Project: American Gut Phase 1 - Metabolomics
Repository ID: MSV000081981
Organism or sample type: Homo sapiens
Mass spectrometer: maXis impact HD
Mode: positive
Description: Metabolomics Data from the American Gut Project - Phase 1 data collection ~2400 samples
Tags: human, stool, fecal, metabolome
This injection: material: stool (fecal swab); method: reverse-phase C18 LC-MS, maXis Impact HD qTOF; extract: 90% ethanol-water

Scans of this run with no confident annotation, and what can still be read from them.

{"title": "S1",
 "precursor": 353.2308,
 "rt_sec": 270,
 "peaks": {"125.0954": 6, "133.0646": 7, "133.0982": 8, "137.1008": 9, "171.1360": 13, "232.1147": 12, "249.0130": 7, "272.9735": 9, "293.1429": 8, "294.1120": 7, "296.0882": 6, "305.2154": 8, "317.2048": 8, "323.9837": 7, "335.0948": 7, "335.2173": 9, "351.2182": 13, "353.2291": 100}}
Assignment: Tentative composition C20H33O5+.

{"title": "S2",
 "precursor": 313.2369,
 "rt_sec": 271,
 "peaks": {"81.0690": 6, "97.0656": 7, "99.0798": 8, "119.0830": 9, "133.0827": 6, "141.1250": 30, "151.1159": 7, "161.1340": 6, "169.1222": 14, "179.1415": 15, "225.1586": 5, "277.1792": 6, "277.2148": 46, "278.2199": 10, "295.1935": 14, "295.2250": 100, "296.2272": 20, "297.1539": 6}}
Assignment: Likely formula C18H32O4 ([M+H]+, ion C18H33O4+). Likely class: Fatty Acyls.
Peak formulas, by exact mass: 81.0690 = C6H9+ | 99.0798 = C6H11O+ | 179.1415 = C12H19O+ (loss of C6H14O3) | 277.2148 = C18H29O2+ (loss of 2 H2O) | 295.2250 = C18H31O3+ (loss of H2O)

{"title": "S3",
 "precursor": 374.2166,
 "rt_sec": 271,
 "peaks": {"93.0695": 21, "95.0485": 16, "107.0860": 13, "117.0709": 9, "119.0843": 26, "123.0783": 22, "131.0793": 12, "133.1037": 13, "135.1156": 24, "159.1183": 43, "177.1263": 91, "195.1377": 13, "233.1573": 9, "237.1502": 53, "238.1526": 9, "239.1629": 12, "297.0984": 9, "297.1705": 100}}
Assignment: Tentative composition C18H32NO7+.
Peak formulas, by exact mass: 93.0695 = C7H9+ | 95.0485 = C6H7O+ | 119.0843 = C9H11+ | 123.0783 = C8H11O+ | 135.1156 = C10H15+ | 177.1263 = C12H17O+ (loss of C6H15NO6) | 195.1377 = C12H19O2+ (loss of C6H13NO5) | 237.1502 = C17H19N+• | 239.1629 = C14H23O3+ (loss of C4H9NO4)

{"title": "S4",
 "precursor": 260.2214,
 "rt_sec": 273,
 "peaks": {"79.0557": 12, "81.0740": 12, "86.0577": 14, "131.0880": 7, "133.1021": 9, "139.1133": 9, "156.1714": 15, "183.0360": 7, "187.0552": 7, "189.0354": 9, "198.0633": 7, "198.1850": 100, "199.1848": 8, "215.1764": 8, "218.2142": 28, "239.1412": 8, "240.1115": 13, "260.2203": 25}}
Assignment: Likely formula C14H29NO3 ([M+H]+, ion C14H30NO3+).
Peak formulas, by exact mass: 198.1850 = C12H24NO+ (loss of C2H6O2) | 260.2203 = C14H30NO3+ precursor
Possible structures for C14H29NO3 [M+H]+ (probability): N-[2-(2-hydroxyethoxy)ethyl]decanamide, CCCCCCCCCC(=O)NCCOCCO, p=0.35 | N-[3-(2-hydroxyethoxy)propyl]nonanamide, CCCCCCCCC(=O)NCCCOCCO, p=0.09 | not listed, p=0.56

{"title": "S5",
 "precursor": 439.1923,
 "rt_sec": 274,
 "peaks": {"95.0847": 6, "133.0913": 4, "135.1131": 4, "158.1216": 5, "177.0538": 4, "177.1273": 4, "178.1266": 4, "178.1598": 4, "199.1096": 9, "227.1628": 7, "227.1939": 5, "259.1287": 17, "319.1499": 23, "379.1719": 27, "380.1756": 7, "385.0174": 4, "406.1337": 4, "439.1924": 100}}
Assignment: Tentative composition C20H32NaO9+.
Peak formulas, by exact mass: 95.0847 = C7H11+ | 177.0538 = C10H9O3+ | 199.1096 = C14H15O+ | 227.1628 = C13H23O3+ | 259.1287 = C14H20NaO3+ (loss of C6H12O6) | 439.1924 = C20H32NaO9+ precursor

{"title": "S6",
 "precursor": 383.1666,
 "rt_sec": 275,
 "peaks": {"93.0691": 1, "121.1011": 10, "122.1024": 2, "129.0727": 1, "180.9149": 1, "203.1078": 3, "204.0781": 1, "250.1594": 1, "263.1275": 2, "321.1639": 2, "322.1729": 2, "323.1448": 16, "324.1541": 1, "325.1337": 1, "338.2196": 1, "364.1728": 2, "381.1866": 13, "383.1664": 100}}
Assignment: Tentative composition C17H28NaO8+.
Peak formulas, by exact mass: 93.0691 = C7H9+ | 121.1011 = C9H13+ | 321.1639 = C16H26NaO5+ (loss of CH2O3) | 323.1448 = C15H24NaO6+ (loss of C2H4O2) | 383.1664 = C17H28NaO8+ precursor

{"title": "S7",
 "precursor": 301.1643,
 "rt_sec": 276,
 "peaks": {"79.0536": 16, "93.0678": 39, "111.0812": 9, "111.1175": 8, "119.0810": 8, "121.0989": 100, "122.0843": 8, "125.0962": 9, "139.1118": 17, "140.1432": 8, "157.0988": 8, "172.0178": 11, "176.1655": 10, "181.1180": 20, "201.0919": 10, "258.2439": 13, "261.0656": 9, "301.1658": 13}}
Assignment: Composition C15H25O6+; not identified further. This scan alone may not settle the call. Much of the strong signal is not assigned to this ion.

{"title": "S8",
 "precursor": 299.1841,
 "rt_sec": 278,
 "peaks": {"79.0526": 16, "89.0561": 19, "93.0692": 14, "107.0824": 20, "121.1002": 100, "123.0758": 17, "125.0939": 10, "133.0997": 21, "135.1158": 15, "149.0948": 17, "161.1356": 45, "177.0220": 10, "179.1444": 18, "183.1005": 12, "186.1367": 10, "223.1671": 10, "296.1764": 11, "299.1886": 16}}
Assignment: Tentative composition C16H27O5+.
Peak formulas, by exact mass: 79.0526 = C6H7+ | 93.0692 = C7H9+ | 121.1002 = C9H13+ (loss of C7H14O5) | 133.0997 = C10H13+ (loss of C6H14O5) | 135.1158 = C10H15+ (loss of C6H12O5) | 149.0948 = C10H13O+ (loss of C6H14O4) | 183.1005 = C10H15O3+ (loss of C6H12O2) | 223.1671 = C14H23O2+ (loss of C2H4O3)
Possible structures for C16H26O5 [M+H]+ (probability): CC1(C)OC2CCC3(C)OC(=O)OCC3C2(C)CCC1O, p=0.14 | CC(=O)OCCCC12OC1(C)CC(OC(C)=O)CC2(C)C, p=0.06 | CC(O)C(CCC(C(=O)O)C1=CCCCC1)C(C)C(=O)O, p=0.03 | not listed, p=0.77

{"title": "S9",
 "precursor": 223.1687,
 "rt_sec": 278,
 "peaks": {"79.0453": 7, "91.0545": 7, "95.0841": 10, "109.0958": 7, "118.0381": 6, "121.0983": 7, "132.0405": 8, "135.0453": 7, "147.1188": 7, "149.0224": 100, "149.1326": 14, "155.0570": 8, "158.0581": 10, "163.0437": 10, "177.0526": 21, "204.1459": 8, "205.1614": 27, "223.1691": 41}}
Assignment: Tentative composition C14H23O2+. Much of the strong signal is not assigned to this ion.

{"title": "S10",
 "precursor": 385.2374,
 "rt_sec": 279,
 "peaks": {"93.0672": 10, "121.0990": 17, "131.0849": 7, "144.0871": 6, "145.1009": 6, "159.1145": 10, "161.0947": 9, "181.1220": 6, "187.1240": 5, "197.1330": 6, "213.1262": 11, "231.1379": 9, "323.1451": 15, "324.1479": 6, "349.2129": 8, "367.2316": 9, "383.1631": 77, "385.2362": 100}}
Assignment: Tentative composition C24H33O4+. This scan alone may not settle the call.

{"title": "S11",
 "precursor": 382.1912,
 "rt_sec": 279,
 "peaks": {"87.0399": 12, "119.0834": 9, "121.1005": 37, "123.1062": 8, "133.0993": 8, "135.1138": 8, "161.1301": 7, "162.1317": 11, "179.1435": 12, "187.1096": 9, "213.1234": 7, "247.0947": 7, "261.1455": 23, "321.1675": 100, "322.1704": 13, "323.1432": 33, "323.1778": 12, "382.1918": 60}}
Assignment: Tentative composition C22H25FN3O2+.
Peak formulas, by exact mass: 133.0993 = C10H13+ | 161.1301 = C12H17+ | 187.1096 = C13H15O+ (loss of C9H10FN3O) | 261.1455 = C14H19N3O2+• | 321.1675 = C21H23NO2+• | 323.1432 = C21H20FO2+ (loss of CH5N3) | 382.1918 = C22H25FN3O2+ precursor
Possible structures for C22H24FN3O2 [M+H]+ (probability): Cc1c(F)cccc1C1(C(=O)NO)CCC(c2ccc3cnn(C)c3c2)CC1, p=0.07 | CC=C(C)C(C)=C(C)C1(C(=O)NO)Cc2cnc(-c3ccc(F)cc3)nc2C1, p=0.04 | not listed, p=0.89

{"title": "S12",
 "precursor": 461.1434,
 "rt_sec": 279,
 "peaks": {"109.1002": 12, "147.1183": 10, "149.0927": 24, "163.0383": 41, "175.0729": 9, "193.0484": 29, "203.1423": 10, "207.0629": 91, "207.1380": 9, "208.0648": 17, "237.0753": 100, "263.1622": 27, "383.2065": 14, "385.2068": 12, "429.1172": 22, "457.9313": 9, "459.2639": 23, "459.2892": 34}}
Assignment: Tentative composition C23H25O10+.
Peak formulas, by exact mass: 109.1002 = C8H13+ | 163.0383 = C9H7O3+ | 175.0729 = C11H11O2+ | 193.0484 = C10H9O4+ | 203.1423 = C14H19O+ | 207.0629 = C11H11O4+ | 237.0753 = C12H13O5+ | 429.1172 = C22H21O9+ (loss of CH4O)

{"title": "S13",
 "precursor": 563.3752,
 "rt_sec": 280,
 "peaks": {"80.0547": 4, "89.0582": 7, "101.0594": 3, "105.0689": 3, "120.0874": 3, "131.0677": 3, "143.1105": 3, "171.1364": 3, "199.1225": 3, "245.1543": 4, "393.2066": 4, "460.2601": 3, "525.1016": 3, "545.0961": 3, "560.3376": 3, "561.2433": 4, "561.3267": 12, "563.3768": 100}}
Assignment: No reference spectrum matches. No confident formula. Small ions: 105.0689 C8H9+, 101.0594 C5H9O2+, 89.0582 C4H9O2+. Often a marker: 89.0582 (polyethylene glycol unit); isomers are possible.

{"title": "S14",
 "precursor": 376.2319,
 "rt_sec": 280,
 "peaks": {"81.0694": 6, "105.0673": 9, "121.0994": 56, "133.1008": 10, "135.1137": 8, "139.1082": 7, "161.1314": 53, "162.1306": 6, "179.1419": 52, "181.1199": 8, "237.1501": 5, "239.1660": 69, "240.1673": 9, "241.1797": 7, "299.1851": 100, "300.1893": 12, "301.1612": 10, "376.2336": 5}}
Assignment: Composition C18H34NO7+; not identified further.
Peak formulas, by exact mass: 81.0694 = C6H9+ | 121.0994 = C9H13+ | 133.1008 = C10H13+ | 161.1314 = C12H17+ | 179.1419 = C12H19O+ (loss of C6H15NO6) | 181.1199 = C11H17O2+ (loss of C7H17NO5) | 239.1660 = C17H21N+• | 301.1612 = C15H25O6+ (loss of C3H9NO) | 376.2336 = C18H34NO7+ precursor

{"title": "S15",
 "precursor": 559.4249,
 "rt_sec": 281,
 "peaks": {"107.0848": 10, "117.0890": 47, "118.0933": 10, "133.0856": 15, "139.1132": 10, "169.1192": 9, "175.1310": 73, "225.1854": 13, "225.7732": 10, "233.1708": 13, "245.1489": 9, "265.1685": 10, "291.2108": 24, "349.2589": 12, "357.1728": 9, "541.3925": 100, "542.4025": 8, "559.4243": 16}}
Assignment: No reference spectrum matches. No confident formula. Small ions: 133.0856 C6H13O3+, 107.0848 C8H11+.
